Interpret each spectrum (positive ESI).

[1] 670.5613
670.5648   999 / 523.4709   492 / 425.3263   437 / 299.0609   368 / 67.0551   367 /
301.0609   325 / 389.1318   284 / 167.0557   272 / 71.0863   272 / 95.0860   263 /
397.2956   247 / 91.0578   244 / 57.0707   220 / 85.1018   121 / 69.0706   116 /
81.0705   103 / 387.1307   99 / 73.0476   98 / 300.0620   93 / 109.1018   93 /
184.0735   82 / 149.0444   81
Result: Ion formula probably C39H76NO7+. Estimated probability 0.58. Retention 18.8 min.
Peak formulas, by exact mass: m/z 57.0707 C4H9+; m/z 67.0551 C5H7+; m/z 69.0706 C5H9+; m/z 71.0863 C5H11+; m/z 81.0705 C6H9+; m/z 85.1018 C6H13+; m/z 95.0860 C7H11+; m/z 109.1018 C8H13+; m/z 149.0444 C5H9O5+; m/z 167.0557 C5H11O6+; m/z 397.2956 C23H41O5+; m/z 425.3263 C25H45O5+; m/z 670.5648 C39H76NO7+ (precursor)

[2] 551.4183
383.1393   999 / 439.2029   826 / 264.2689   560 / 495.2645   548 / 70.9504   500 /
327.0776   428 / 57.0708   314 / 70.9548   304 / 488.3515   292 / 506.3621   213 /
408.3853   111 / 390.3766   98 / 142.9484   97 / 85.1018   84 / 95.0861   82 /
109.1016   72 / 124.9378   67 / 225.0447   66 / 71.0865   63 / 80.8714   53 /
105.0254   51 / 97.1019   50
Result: Ion formula probably C28H60N2O6P+. Retention 18.8 min.

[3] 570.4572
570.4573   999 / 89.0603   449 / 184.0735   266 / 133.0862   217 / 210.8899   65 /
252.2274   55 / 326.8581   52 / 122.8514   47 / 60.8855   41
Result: Small ions: 133.0862 C6H13O3+, 89.0603 C4H9O2+. Possible markers: 133.0862 (polyethylene glycol unit), 89.0603 (polyethylene glycol unit). Formula: undetermined. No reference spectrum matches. Retention 18.8 min.

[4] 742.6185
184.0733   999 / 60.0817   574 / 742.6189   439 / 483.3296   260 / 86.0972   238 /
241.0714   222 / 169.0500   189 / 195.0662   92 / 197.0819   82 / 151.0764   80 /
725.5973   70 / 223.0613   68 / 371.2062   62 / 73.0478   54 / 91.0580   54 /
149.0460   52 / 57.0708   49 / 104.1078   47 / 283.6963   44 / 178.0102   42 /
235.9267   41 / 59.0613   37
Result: Small ions: 151.0764 C9H11O2+, 86.0972 C5H12N+, 60.0817 C3H10N+. Formula: undetermined. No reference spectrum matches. Retention 18.8 min.

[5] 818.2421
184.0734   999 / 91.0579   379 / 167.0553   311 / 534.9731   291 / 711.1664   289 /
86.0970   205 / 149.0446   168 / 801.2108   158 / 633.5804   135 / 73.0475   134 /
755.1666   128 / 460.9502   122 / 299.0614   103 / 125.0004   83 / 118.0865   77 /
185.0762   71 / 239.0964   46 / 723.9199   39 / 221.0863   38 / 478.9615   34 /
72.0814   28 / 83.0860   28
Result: Small ions: 118.0865 C5H12NO2+, 86.0970 C5H12N+. Formula: undetermined. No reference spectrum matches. Retention 18.9 min.

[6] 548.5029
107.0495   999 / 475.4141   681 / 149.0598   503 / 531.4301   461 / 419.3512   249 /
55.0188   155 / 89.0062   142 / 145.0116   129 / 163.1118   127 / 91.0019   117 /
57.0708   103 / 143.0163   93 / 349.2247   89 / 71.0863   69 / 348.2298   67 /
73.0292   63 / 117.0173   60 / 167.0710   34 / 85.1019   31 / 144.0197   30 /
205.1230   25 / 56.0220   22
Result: [M+NH4]+ of C35H62O3; probably Irganox 1076, CCCCCCCCCCCCCCCCCCOC(=O)CCc1cc(C(C)(C)C)c(O)c(C(C)(C)C)c1 or a near isomer. A better scan would help confirm this. Estimated probability 0.73. Retention 18.9 min.
Ranked candidates for C35H62O3 [M+NH4]+: 0.39 Irganox 1076, CCCCCCCCCCCCCCCCCCOC(=O)CCc1cc(C(C)(C)C)c(O)c(C(C)(C)C)c1; 0.03 octadecyl 3-(2,3-ditert-butyl-4-hydroxyphenyl)propanoate, CCCCCCCCCCCCCCCCCCOC(=O)CCc1ccc(O)c(C(C)(C)C)c1C(C)(C)C; 0.58 not listed
Peak formulas, by exact mass: m/z 55.0188 C3H3O+; m/z 57.0708 C4H9+; m/z 71.0863 C5H11+; m/z 73.0292 C3H5O2+; m/z 107.0495 C7H7O+; m/z 149.0598 C9H9O2+; m/z 163.1118 C11H15O+

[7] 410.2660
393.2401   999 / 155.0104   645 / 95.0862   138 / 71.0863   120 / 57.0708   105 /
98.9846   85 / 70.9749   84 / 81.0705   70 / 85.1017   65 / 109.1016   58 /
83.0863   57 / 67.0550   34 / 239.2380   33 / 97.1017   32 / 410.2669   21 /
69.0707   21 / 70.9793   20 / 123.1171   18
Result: Tentatively CPA(16:0/0:0), CCCCCCCCCCCCCCCC(=O)OCC1COP(=O)(O)O1 or a related isomer (C19H37O6P, [M+NH4]+). Class: Glycerophospholipids. Estimated probability 0.52. Retention 18.9 min.
Ranked candidates for C19H37O6P [M+NH4]+: 0.40 CPA(16:0/0:0), CCCCCCCCCCCCCCCC(=O)OCC1COP(=O)(O)O1; 0.60 not listed
Peak formulas, by exact mass: m/z 57.0708 C4H9+; m/z 71.0863 C5H11+; m/z 81.0705 C6H9+; m/z 83.0863 C6H11+; m/z 85.1017 C6H13+; m/z 95.0862 C7H11+; m/z 98.9846 H4O4P+; m/z 109.1016 C8H13+; m/z 155.0104 C3H8O5P+; m/z 393.2401 C19H38O6P+ loss of NH3; m/z 410.2669 C19H41NO6P+ (precursor)

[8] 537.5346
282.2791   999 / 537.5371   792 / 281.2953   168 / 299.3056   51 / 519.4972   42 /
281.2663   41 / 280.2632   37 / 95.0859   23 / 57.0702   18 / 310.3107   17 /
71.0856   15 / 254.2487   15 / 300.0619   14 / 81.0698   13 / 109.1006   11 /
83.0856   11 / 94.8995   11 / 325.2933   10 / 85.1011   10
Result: Composition C34H69N2O2+; not identified further. Retention 18.8 min.

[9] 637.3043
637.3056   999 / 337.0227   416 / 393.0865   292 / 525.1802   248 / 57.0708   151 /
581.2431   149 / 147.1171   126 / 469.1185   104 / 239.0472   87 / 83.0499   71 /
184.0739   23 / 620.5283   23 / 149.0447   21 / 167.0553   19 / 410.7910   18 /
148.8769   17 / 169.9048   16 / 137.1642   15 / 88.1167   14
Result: Ion formula probably C33H51O8P2+. Estimated probability 0.77. Retention 18.8 min.
Peak formulas, by exact mass: m/z 57.0708 C4H9+; m/z 83.0499 C5H7O+; m/z 147.1171 C11H15+; m/z 149.0447 C5H9O5+; m/z 239.0472 C11H12O4P+; m/z 393.0865 C15H23O8P2+; m/z 469.1185 C21H27O8P2+; m/z 525.1802 C25H35O8P2+; m/z 581.2431 C29H43O8P2+ loss of C4H8; m/z 637.3056 C33H51O8P2+ (precursor)

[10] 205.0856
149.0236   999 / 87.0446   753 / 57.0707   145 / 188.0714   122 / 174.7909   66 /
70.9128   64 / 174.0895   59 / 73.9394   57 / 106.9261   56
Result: [M+H-H2O]+ of C12H14O4; probably Monobutyl phthalate, CCCCOC(=O)c1ccccc1C(=O)O or a near isomer. Estimated probability 0.81. Retention 18.8 min.
Ranked candidates for C12H14O4 [M+H-H2O]+: 0.32 Monobutyl phthalate, CCCCOC(=O)c1ccccc1C(=O)O; 0.68 not listed
Peak formulas, by exact mass: m/z 57.0707 C4H9+; m/z 87.0446 C4H7O2+; m/z 149.0236 C8H5O3+ loss of C4H8

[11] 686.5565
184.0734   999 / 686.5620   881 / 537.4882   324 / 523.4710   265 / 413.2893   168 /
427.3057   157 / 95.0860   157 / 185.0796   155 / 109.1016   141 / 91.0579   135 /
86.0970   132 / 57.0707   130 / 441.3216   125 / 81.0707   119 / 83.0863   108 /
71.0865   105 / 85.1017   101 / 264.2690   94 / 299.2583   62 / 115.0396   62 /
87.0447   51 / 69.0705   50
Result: Small ions: 115.0396 C5H7O3+, 109.1016 C8H13+, 95.0860 C7H11+, 87.0447 C4H7O2+, 86.0970 C5H12N+, 85.1017 C6H13+, 83.0863 C6H11+, 81.0707 C6H9+, 71.0865 C5H11+, 57.0707 C4H9+. Formula: undetermined. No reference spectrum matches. Retention 18.8 min.

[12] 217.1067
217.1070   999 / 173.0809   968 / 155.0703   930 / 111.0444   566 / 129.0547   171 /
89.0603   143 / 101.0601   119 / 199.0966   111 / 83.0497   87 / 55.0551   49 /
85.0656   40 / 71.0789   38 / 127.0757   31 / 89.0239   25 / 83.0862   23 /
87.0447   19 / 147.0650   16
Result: [M+H]+ of C10H16O5; best candidate, uncertain: Lactone G (AA-DEG), O=C1CCCCC(=O)OCCOCCO1. Estimated probability 0.62. Retention 18.9 min.
Ranked candidates for C10H16O5 [M+H]+: 0.62 Lactone G (AA-DEG), O=C1CCCCC(=O)OCCOCCO1; 0.38 not listed
Peak formulas, by exact mass: m/z 55.0551 C4H7+; m/z 83.0497 C5H7O+; m/z 85.0656 C5H9O+; m/z 89.0603 C4H9O2+; m/z 101.0601 C5H9O2+; m/z 111.0444 C6H7O2+; m/z 129.0547 C6H9O3+ loss of C4H8O2; m/z 155.0703 C8H11O3+ loss of C2H6O2; m/z 173.0809 C8H13O4+ loss of C2H4O; m/z 199.0966 C10H15O4+ loss of H2O; m/z 217.1070 C10H17O5+ (precursor)

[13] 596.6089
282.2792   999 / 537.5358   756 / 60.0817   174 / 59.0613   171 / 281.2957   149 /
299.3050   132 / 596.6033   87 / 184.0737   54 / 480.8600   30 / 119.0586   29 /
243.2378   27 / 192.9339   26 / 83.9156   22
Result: Small ions: 59.0613 C2H7N2+. Candidate ion formulas, none certain: C37H78N3O2+ 0.32. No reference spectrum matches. Retention 18.8 min.

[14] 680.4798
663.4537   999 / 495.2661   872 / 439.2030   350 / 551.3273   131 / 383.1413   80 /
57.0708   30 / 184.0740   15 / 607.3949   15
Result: Likely Tris(2,4-di-tert-butylphenyl)phosphate, CC(C)(C)c1ccc(OP(=O)(Oc2ccc(C(C)(C)C)cc2C(C)(C)C)Oc2ccc(C(C)(C)C)cc2C(C)(C)C)c(C(C)(C)C)c1 (C42H63O4P, [M+NH4]+). Class: Organic phosphoric acids and derivatives. Estimated probability 0.74. Retention 18.8 min.
Ranked candidates for C42H63O4P [M+NH4]+: 0.74 Tris(2,4-di-tert-butylphenyl)phosphate, CC(C)(C)c1ccc(OP(=O)(Oc2ccc(C(C)(C)C)cc2C(C)(C)C)Oc2ccc(C(C)(C)C)cc2C(C)(C)C)c(C(C)(C)C)c1; 0.26 not listed
Peak formulas, by exact mass: m/z 383.1413 C22H24O4P+; m/z 495.2661 C30H40O4P+; m/z 663.4537 C42H64O4P+ loss of NH3

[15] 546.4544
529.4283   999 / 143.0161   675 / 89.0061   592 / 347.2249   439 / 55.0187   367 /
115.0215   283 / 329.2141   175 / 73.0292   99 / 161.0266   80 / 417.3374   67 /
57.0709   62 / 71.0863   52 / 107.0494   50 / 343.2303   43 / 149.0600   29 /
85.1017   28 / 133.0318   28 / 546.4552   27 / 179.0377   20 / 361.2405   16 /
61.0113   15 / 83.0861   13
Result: Small ions: 73.0292 C3H5O2+, 71.0863 C5H11+. Formula: undetermined. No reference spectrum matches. Retention 18.9 min.

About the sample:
Mass spectrometer: Q Exactive
Sample: run type: standard; method: reverse phase LC, Q Exactive, positive mode; material: lipid standard mix
Dataset: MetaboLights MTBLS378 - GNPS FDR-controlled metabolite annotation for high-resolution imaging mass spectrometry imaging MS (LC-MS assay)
Tags: GNPS Metabolomics MetaboLights
